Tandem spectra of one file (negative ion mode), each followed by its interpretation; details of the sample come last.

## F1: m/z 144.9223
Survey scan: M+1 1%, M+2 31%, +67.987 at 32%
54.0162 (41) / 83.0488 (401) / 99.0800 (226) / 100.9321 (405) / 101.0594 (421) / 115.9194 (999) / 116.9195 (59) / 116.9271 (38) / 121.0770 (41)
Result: Likely inorganic or metal-containing ion. Retention 23.5 min. Collision energy 21.5.

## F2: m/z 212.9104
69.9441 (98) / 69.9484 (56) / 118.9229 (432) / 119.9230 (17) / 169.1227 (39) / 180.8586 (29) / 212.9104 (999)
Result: Likely inorganic or metal-containing ion. Retention 23.5 min. Collision energy 21.5.

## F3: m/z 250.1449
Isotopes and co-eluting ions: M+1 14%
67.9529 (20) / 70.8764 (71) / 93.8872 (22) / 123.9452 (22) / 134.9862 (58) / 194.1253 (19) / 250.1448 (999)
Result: Likely inorganic or metal-containing ion. This scan alone may not settle the call. Retention 23.5 min. Collision energy 21.5.

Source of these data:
Organism or sample type: Solanum lycopersicum
Acquired on: Thermo Q Exactive Plus Orbitrap
Study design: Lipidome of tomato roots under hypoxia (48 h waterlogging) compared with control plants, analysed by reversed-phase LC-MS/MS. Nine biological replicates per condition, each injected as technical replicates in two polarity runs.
Method: C30 reversed phase, negative mode
Treatment: control (no waterlogging)
Extract: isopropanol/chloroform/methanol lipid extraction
Strain: Moneymaker
Material: roots
Title: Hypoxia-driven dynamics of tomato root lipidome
